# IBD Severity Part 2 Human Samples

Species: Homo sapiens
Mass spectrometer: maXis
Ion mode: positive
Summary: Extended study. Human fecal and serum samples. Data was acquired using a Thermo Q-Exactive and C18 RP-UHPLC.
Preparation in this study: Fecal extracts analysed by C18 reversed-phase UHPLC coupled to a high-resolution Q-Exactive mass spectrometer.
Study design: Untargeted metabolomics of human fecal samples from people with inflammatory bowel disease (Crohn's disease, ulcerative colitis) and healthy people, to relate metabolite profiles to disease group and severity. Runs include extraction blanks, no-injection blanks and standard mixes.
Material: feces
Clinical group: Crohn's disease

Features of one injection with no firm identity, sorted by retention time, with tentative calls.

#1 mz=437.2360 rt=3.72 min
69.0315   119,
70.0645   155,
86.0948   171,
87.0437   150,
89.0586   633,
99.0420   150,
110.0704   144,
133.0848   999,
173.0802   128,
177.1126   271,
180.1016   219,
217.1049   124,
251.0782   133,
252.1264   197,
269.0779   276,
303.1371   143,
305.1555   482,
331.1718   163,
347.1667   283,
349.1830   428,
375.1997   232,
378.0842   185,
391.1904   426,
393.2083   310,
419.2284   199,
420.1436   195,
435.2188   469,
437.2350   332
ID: Losses from the precursor: C2H6O to 391.1904. Small ions: 89.0586 C4H9O2+, 87.0437 C4H7O2+, 86.0948 C5H12N+, 70.0645 C4H8N+. Tentative formulas, best first: C21H33N4O6+ (score 0.10, explains 87%).

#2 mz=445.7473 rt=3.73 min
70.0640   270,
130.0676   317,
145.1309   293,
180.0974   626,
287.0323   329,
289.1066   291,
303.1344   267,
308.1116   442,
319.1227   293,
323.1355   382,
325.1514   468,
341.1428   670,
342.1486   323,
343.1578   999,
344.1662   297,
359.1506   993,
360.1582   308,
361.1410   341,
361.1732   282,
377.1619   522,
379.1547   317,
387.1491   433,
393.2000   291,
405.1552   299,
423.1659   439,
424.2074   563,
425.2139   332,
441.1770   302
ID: Small ions: 70.0640 C4H8N+.

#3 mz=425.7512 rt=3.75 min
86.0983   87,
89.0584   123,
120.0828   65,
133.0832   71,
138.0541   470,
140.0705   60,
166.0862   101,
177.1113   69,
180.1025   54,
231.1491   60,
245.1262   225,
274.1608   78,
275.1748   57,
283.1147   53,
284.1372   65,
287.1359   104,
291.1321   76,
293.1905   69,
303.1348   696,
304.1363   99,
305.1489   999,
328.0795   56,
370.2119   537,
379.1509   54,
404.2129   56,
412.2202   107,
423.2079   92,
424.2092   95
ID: Small ions: 140.0705 C7H10NO2+, 89.0584 C4H9O2+.

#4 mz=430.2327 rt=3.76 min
83.0842   47 = C6H11+,
110.0590   76 = C6H8NO+,
138.0531   795 = C7H8NO2+,
139.0588   64,
140.0697   140 = C7H10NO2+,
166.0855   103 = C9H12NO2+,
168.0996   47 = C9H14NO2+,
245.1270   999 = C14H17N2O2+,
246.1309   160,
287.1405   54 = C21H19O+,
303.1337   147,
305.1491   698,
306.1535   124,
370.2117   214 = C21H28N3O3+,
371.2161   60,
428.2266   67,
430.2319   295
ID: Ion C23H32N3O5+, likely [M+H]+ of C23H31N3O5; structure open.

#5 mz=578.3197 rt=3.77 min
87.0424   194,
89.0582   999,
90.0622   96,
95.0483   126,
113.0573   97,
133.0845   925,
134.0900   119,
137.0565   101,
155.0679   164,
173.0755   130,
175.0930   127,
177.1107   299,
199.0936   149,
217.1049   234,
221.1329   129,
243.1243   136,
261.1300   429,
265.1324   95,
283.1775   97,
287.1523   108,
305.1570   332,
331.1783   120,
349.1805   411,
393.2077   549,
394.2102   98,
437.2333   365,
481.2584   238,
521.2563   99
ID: Small ions: 89.0582 C4H9O2+, 87.0424 C4H7O2+.

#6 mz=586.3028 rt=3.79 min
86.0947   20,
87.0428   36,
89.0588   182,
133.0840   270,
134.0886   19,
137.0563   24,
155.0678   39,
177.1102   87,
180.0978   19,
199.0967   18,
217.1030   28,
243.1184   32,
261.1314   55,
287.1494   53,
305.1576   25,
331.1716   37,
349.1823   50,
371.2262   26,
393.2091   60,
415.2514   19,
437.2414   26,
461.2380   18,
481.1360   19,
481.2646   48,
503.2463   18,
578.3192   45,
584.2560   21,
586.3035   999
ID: Small ions: 89.0588 C4H9O2+, 87.0428 C4H7O2+, 86.0947 C5H12N+.

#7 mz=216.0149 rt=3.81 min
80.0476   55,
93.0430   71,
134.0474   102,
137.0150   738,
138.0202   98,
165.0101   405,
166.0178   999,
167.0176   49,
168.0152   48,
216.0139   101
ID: Unknown.

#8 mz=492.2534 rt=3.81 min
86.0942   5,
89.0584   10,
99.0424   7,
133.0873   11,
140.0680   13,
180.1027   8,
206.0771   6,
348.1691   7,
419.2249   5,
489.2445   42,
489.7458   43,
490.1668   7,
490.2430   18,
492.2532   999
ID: Small ions: 89.0584 C4H9O2+, 86.0942 C5H12N+.

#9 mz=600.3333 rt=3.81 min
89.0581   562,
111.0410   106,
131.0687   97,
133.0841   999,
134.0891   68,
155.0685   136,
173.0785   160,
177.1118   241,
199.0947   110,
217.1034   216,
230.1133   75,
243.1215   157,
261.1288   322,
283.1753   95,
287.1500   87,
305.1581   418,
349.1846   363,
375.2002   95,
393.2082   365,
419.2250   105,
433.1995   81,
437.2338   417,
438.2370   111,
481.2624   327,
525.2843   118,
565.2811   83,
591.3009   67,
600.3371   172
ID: Small ions: 89.0581 C4H9O2+. Tentative formulas, best first: C30H50NO11+ (score 0.14, explains 97%).

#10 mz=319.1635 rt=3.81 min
106.0629   164 = C7H8N+,
107.0708   60 = C4H11O3+,
120.0794   77 = C8H10N+,
132.0788   91 = C9H10N+,
134.0576   200 = C8H8NO+,
135.0659   140,
136.0728   52 = C8H10NO+,
148.0733   999 = C9H10NO+,
149.0771   100,
166.0852   547 = C9H12NO2+,
167.0873   47,
176.0696   144 = C10H10NO2+,
194.0801   345 = C10H12NO3+,
195.0829   59
ID: Ion C17H23N2O4+, likely [M+H]+ of C17H22N2O4; structure open.

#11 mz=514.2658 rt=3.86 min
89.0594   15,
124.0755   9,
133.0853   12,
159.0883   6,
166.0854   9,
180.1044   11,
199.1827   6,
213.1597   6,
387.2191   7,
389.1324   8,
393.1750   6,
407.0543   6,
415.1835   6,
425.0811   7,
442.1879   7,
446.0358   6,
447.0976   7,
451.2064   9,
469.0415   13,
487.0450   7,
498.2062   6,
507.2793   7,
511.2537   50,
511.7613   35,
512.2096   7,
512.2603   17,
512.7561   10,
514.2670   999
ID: Small ions: 89.0594 C4H9O2+.

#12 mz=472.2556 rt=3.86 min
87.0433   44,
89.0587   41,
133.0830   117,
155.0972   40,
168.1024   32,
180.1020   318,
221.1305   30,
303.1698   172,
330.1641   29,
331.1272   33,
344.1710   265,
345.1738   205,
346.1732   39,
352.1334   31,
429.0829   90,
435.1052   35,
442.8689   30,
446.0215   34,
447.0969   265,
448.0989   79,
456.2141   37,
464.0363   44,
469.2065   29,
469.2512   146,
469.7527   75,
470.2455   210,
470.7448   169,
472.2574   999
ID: Small ions: 89.0587 C4H9O2+, 87.0433 C4H7O2+.

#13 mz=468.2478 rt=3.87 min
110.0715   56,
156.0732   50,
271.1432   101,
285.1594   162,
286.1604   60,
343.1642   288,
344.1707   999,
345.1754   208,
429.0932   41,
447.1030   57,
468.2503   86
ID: Tentative formulas, best first: C26H34N3O5+ (score 0.19, explains 76%).

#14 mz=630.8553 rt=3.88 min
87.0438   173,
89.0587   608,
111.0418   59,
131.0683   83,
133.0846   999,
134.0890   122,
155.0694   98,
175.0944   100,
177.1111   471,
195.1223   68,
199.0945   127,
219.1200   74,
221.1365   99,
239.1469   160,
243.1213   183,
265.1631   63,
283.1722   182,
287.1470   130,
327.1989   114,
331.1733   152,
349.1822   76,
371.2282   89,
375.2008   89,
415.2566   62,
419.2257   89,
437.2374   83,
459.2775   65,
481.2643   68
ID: Small ions: 89.0587 C4H9O2+, 87.0438 C4H7O2+.

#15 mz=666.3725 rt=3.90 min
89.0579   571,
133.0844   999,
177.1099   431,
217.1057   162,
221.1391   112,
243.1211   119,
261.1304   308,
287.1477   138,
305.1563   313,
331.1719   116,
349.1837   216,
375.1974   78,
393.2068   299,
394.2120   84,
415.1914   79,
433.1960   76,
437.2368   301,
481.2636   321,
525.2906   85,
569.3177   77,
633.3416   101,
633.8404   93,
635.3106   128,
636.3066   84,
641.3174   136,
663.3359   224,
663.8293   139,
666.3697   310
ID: Small ions: 89.0579 C4H9O2+.

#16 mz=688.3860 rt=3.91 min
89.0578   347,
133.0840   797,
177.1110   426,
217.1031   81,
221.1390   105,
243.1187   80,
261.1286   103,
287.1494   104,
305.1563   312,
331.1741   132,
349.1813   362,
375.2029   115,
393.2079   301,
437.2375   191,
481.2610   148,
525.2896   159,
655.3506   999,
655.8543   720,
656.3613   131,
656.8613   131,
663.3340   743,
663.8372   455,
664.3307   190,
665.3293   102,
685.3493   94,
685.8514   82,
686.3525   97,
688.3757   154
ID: Small ions: 89.0578 C4H9O2+.

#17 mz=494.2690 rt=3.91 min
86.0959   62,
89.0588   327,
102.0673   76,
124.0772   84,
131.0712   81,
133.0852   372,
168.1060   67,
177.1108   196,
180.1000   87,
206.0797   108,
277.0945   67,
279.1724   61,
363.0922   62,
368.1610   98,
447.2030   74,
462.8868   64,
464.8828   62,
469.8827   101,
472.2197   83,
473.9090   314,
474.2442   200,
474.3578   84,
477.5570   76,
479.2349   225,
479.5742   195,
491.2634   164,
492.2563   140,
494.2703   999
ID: Small ions: 89.0588 C4H9O2+, 86.0959 C5H12N+.

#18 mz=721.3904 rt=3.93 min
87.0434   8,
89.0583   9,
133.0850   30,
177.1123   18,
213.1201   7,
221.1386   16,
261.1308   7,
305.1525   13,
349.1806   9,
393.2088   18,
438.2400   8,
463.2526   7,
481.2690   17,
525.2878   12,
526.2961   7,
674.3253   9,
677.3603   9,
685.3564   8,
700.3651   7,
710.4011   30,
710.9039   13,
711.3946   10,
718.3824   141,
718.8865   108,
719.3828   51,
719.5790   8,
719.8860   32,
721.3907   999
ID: Small ions: 89.0583 C4H9O2+, 87.0434 C4H7O2+.

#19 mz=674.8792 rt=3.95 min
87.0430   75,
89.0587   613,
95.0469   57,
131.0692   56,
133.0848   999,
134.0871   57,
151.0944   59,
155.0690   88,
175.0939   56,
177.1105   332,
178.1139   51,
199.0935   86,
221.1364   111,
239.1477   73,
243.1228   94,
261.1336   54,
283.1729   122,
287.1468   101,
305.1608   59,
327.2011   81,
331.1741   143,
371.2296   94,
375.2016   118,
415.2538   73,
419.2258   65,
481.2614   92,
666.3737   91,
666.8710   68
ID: Small ions: 89.0587 C4H9O2+, 87.0430 C4H7O2+.
